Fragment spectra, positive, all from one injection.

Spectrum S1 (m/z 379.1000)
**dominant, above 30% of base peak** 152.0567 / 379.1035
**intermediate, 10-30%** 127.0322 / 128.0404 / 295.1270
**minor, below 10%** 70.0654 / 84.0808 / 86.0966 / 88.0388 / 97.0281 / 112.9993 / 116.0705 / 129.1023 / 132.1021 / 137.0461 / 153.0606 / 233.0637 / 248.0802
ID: By mass alone: 84.0808 C5H10N+, 70.0654 C4H8N+. Retention 0.4 min.

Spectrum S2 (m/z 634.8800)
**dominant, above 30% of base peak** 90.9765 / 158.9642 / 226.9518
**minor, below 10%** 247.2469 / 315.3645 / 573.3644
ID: Likely inorganic or metal-containing ion. Retention 7.5 min.

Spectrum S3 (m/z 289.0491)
**dominant, above 30% of base peak** 261.0544 [C9H13N2O5S+] / 279.0651
**intermediate, 10-30%** 192.0331 [C6H10NO4S+] / 217.0653
**minor, below 10%** 56.9654 / 84.9600 / 90.9770 / 174.0241 / 206.0500 / 215.0498 / 233.0612 / 235.0765 / 237.9090 / 243.0438 [C9H11N2O4S+] / 244.0287 / 248.9010 / 262.0588 / 284.0675
ID: Ion C10H13N2O6S+, likely [M+H]+ of C10H12N2O6S; structure open. A better scan would help confirm this. Retention 0.7 min.

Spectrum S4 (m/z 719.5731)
**dominant, above 30% of base peak** 351.2295 [C22H32NaO2+] / 719.5742 [C49H76NaO2+ (precursor)]
**minor, below 10%** 95.0854 / 101.8661 / 107.0858 / 137.0466 / 147.1165 [C11H15+] / 161.1317 [C12H17+] / 226.9520 / 241.8063 / 348.1274 / 352.2313 / 393.3087 / 606.8782 / 612.1055
ID: Likely the lipid CE 22:6 (C49H76O2, [M+Na]+). Retention 7.6 min.

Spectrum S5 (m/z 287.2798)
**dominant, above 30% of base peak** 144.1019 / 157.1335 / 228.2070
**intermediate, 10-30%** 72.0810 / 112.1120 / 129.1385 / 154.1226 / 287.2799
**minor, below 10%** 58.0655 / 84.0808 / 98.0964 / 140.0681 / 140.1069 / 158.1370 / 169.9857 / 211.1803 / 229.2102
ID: Precursor loses C3H9N to 228.2070. By mass alone: 157.1335 C8H17N2O+, 129.1385 C7H17N2+, 112.1120 C7H14N+, 72.0810 C4H10N+. Retention 0.2 min.

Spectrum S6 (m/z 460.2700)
**dominant, above 30% of base peak** 73.0286 [C3H5O2+] / 89.0598 / 133.0859
**intermediate, 10-30%** 177.1127
**minor, below 10%** 54.9530 / 61.8916 / 80.9479 / 87.0443 [C4H7O2+] / 228.0623 / 262.9224 / 318.1060 / 390.9018
ID: Ion formula probably C23H42NO6S+. A better scan would help confirm this. Retention 2.8 min.

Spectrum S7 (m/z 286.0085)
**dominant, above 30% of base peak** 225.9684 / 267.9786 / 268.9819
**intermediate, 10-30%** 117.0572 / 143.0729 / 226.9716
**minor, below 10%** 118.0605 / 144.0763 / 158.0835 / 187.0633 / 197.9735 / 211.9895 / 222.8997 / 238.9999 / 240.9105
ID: Likely inorganic or metal-containing ion. Retention 2.0 min.

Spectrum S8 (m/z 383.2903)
**dominant, above 30% of base peak** 129.0657 [C5H9N2O2+] / 130.0499 [C5H8NO3+] / 147.0763 [C5H11N2O3+]
**intermediate, 10-30%** 73.0286 [C3H5O2+] / 80.9478 / 83.0605 [C4H7N2+] / 84.0444 [C4H6NO+]
**minor, below 10%** 67.0542 / 69.0701 / 82.0244 / 82.9450 / 87.0443 / 89.0595 / 101.0711 [C4H9N2O+] / 121.1012 [C9H13+] / 167.9585 / 237.2215 [C16H29O+] / 254.2480
ID: A weak lead: FA 16:1 amide of glutamine, C21H38N2O4, [M+H]+. Retention 4.3 min.

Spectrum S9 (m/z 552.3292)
**dominant, above 30% of base peak** 104.1069 [C5H14NO+] / 184.0733 [C5H15NO4P+]
**intermediate, 10-30%** 86.0964 [C5H12N+] / 516.3091 [C26H47NO7P+]
**minor, below 10%** 60.0812 / 124.9999 [C2H6O4P+] / 185.0771 / 534.3192 [C26H49NO8P+]
ID: A weak lead: LPC 18:2;O2, C26H50NO9P, [M+H]+. Retention 2.9 min.

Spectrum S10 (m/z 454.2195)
**dominant, above 30% of base peak** 104.1069 [C5H14NO+] / 184.0731 [C5H15NO4P+] / 454.2182 [C19H37NO9P+ (precursor)]
**intermediate, 10-30%** 86.0965 [C5H12N+] / 436.2088 [C19H35NO8P+]
**minor, below 10%** 52.0519 / 56.0501 / 78.0584 / 80.9483 / 89.0661 / 166.0437
ID: A weak lead: LPC 11:2;O2, C19H36NO9P, [M+H]+. Retention 2.3 min.

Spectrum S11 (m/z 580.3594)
**dominant, above 30% of base peak** 104.1070 [C5H14NO+] / 184.0731 [C5H15NO4P+]
**intermediate, 10-30%** 86.0965 [C5H12N+]
**minor, below 10%** 60.0811 / 80.9482 / 185.0764 / 296.2358 / 436.4198 / 460.8150 / 512.8059 / 544.3411 [C28H51NO7P+] / 562.3490 [C28H53NO8P+]
ID: Ion C28H55NO9P+, likely [M+H]+ of C28H54NO9P; structure open. Retention 3.4 min.

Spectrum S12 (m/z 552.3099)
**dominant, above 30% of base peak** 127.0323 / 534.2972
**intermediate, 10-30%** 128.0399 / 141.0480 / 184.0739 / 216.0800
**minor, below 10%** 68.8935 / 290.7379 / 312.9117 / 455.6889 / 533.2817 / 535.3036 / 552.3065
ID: Formula candidates: C28H46N3O6S+ (70% of fragment height). Retention 2.7 min.

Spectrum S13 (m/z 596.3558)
**dominant, above 30% of base peak** 104.1070 [C5H14NO+] / 184.0733 [C5H15NO4P+]
**intermediate, 10-30%** 86.0966 [C5H12N+]
**minor, below 10%** 124.9998 [C2H6O4P+] / 185.0757 / 240.7816 / 339.7957 / 560.3287 / 596.3606 [C28H55NO10P+ (precursor)]
ID: Likely the lipid PC 20:1;O2 (C28H54NO10P, [M+H]+). Retention 2.8 min.

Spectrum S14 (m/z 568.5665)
**dominant, above 30% of base peak** 60.0448 [C2H6NO+] / 282.2787 [C18H36NO+] / 300.2892 [C18H38NO2+] / 568.5656 [C36H74NO3+ (precursor)]
**intermediate, 10-30%** 226.9526 / 312.3245 [C20H42NO+]
**minor, below 10%** 57.0705 [C4H9+] / 64.9781 / 81.0701 / 83.0857 [C6H11+] / 90.9770 / 158.9645 / 227.9554 / 252.2695 [C17H34N+] / 301.2948 / 314.3039 [C19H40NO2+] / 517.1235 / 560.2761
ID: Ion formula probably C36H74NO3+. Retention 7.7 min.

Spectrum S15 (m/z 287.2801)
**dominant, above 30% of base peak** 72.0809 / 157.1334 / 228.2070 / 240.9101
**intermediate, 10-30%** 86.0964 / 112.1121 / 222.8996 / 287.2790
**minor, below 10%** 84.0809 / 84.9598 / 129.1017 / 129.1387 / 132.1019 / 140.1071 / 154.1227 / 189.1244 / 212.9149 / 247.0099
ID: Formula candidates: C15H35N4O+ (66% of fragment height). Precursor loses C3H9N to 228.2070. By mass alone: 129.1387 C7H17N2+, 112.1121 C7H14N+, 86.0964 C5H12N+, 84.0809 C5H10N+, 72.0809 C4H10N+. Possible markers: 86.0964 (leucine or isoleucine immonium). Retention 1.7 min.

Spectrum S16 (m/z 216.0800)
**dominant, above 30% of base peak** 128.0404 / 129.0483 [C5H9N2S+] / 141.0480 [C6H9N2S+] / 185.0381 [C7H9N2O2S+] / 216.0797 [C8H14N3O2S+ (precursor)]
**intermediate, 10-30%** 96.0683 / 151.9373
**minor, below 10%** 80.9480 / 111.0437 [C6H7O2+] / 114.0372 [C5H8NS+] / 134.8866 / 139.0324 [C6H7N2S+] / 151.9787 / 157.0265 / 167.0280 [C7H7N2OS+] / 169.9896 / 170.0744 [C7H12N3S+] / 198.1128
ID: Tentatively Ovothiol B, CNC(Cc1c(S)ncn1C)C(=O)O (C8H13N3O2S, [M+H]+). Retention 2.6 min.
Structure candidates for C8H13N3O2S [M+H]+, most likely first: Ovothiol B, CNC(Cc1c(S)ncn1C)C(=O)O, p=0.66; other, p=0.34

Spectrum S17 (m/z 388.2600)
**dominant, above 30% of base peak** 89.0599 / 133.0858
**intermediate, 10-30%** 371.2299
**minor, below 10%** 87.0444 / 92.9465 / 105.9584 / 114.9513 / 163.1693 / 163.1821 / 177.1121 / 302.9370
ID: Formula candidates: C20H39NO4P+ (60% of fragment height). By mass alone: 89.0599 C4H9O2+, 87.0444 C4H7O2+. Possible markers: 89.0599 (polyethylene glycol unit). Retention 0.9 min.

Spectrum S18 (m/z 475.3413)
**dominant, above 30% of base peak** 173.0959 [C12H13O+] / 215.1432 [C15H19O+] / 233.1536 [C15H21O2+] / 243.1375 [C16H19O2+] / 261.1477 [C16H21O3+] / 439.3208 [C29H43O3+]
**intermediate, 10-30%** 83.0857 [C6H11+] / 89.0597 / 95.0853 [C7H11+] / 109.1012 [C8H13+] / 123.1168 [C9H15+] / 133.0858 / 145.1013 [C11H13+] / 197.1322 [C15H17+] / 201.1273 [C14H17O+] / 213.1275 [C15H17O+] / 231.1383 [C15H19O2+] / 457.3307 [C29H45O4+]
ID: Ion formula probably C29H47O5+. Retention 4.4 min.

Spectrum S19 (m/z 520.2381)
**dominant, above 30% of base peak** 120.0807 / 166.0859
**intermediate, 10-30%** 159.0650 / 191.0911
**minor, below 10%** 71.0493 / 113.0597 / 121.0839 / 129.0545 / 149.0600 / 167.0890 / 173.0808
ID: Formula candidates: C23H38NO12+ (88% of fragment height). If right, neutral C23H34O12, [M+NH4]+. Assuming C23H38NO12+: main product ions: 191.0911 C8H15O5+, 166.0859 C9H12NO2+, 159.0650 C7H11O4+, 129.0545 C6H9O3+, 113.0597 C6H9O2+, 71.0493 C4H7O+. Retention 0.5 min.

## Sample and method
Source given for the study: environmental samples
Acquired on: Q Exactive
Preparation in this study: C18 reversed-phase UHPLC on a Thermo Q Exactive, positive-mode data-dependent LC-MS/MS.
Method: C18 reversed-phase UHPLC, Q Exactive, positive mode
Data set: EMP 500 Metabolomics
Keywords: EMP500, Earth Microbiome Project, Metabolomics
